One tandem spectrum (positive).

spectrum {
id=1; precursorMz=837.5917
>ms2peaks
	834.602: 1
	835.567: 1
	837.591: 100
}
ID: Ion formula probably C42H86NaO14+. Another ion of the same compound would help confirm this. tR 454 s.
